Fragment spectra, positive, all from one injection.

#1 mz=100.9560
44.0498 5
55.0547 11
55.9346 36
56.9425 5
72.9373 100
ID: Reads as inorganic or metal-containing ion.

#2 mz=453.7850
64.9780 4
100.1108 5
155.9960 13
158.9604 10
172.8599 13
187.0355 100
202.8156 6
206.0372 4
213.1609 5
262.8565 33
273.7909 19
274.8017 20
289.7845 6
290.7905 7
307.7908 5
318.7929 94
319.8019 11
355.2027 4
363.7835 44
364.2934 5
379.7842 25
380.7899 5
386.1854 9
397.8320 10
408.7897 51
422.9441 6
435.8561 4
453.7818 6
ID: Reads as inorganic or metal-containing ion.

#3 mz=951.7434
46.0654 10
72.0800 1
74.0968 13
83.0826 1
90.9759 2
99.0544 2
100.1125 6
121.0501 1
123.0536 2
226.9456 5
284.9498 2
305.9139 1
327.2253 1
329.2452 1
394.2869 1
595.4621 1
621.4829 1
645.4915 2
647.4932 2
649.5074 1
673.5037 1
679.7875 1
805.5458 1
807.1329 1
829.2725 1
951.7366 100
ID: Small ions: 100.1125 C6H14N+, 74.0968 C4H12N+, 72.0800 C4H10N+, 46.0654 C2H8N+. Formula: undetermined. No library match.

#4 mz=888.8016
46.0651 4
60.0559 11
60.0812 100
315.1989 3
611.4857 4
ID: Best ion formula, uncertain: C56H106NO6+.

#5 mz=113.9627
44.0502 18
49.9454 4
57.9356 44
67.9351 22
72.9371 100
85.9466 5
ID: Reads as inorganic or metal-containing ion.

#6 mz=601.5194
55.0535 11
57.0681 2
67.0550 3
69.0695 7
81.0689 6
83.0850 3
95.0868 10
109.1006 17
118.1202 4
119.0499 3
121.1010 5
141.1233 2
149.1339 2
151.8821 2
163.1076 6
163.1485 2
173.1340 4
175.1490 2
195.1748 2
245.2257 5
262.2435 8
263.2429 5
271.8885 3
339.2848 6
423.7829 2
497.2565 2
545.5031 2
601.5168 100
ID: Small ions: 163.1076 C6H15N2O3+, 121.1010 C9H13+, 109.1006 C8H13+, 83.0850 C6H11+, 69.0695 C5H9+, 55.0535 C4H7+. Formula: undetermined. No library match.

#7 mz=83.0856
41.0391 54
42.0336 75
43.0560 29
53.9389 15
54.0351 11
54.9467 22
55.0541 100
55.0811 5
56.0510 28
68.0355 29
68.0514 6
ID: Best ion formula, uncertain: C6H11+. This spectrum alone may not be enough to confirm it.

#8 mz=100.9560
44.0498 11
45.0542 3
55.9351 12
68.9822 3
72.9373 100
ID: Reads as inorganic or metal-containing ion.

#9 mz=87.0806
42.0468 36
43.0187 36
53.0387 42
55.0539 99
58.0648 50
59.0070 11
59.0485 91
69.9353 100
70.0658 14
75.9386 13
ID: Mass differences fit C2H4 to 59.0485, CH4O to 55.0539. Small ions: 59.0485 C3H7O+, 58.0648 C3H8N+, 55.0539 C4H7+. Formula: undetermined. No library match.

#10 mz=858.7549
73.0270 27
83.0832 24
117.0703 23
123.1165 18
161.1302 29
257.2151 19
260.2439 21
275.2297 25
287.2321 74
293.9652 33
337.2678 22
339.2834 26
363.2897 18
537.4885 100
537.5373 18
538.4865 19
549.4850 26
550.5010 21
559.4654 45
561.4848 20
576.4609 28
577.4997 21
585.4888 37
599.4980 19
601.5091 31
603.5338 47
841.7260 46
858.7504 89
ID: Ion formula C54H100NO6+; adduct and structure open.

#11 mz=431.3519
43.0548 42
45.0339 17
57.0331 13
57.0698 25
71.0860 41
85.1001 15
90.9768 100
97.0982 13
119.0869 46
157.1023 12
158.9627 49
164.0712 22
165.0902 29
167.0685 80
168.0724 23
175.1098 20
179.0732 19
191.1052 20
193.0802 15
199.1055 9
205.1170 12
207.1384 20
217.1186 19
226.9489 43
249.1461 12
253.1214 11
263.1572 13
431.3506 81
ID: Best ion formula, uncertain: C28H47O3+. This scan alone may not settle the call. Some main peaks are unassigned, so the spectrum may be mixed.

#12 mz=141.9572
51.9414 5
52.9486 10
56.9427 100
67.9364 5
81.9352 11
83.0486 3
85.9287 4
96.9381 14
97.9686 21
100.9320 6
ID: Reads as inorganic or metal-containing ion.

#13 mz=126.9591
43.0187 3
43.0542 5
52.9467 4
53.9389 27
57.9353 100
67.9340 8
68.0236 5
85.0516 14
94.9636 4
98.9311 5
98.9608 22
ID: Reads as inorganic or metal-containing ion.

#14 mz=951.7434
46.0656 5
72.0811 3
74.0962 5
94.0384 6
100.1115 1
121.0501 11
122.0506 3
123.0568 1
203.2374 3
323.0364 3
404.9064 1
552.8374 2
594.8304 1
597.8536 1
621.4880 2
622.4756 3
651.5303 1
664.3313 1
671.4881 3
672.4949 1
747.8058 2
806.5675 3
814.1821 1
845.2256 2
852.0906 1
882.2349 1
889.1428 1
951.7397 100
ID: Small ions: 100.1115 C6H14N+, 74.0962 C4H12N+, 72.0811 C4H10N+, 46.0656 C2H8N+. Formula: undetermined. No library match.

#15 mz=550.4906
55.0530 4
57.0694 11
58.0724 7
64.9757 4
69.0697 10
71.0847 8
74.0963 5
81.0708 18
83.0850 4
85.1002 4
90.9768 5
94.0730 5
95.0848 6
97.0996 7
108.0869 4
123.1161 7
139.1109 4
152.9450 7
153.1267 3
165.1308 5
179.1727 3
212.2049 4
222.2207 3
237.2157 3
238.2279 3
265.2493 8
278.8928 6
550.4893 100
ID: Small ions: 123.1161 C9H15+, 95.0848 C7H11+, 83.0850 C6H11+, 74.0963 C4H12N+, 69.0697 C5H9+, 57.0694 C4H9+. Formula: undetermined. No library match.

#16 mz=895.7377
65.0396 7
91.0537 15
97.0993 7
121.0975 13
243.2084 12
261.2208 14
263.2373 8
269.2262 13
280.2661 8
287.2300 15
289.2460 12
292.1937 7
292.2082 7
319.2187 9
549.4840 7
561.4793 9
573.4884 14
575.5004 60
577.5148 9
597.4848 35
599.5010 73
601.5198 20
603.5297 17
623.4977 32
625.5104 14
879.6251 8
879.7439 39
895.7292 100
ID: Small ions: 91.0537 C7H7+. Often a marker: 91.0537 (benzyl or tropylium); isomers are possible. Formula: undetermined. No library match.

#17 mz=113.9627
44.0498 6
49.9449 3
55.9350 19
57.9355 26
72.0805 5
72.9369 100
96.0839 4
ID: Reads as inorganic or metal-containing ion.

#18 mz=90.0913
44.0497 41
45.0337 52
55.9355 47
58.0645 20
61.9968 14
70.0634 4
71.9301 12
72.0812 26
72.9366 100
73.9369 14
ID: Ion C4H12NO+, likely [M+H]+ of C4H11NO; structure open. Some main peaks are unassigned, so the spectrum may be mixed.

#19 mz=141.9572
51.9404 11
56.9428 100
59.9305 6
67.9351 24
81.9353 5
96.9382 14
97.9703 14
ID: Reads as inorganic or metal-containing ion.

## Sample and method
Species: Homo sapiens
MS platform: 6545 Q-TOF LC/MS
Study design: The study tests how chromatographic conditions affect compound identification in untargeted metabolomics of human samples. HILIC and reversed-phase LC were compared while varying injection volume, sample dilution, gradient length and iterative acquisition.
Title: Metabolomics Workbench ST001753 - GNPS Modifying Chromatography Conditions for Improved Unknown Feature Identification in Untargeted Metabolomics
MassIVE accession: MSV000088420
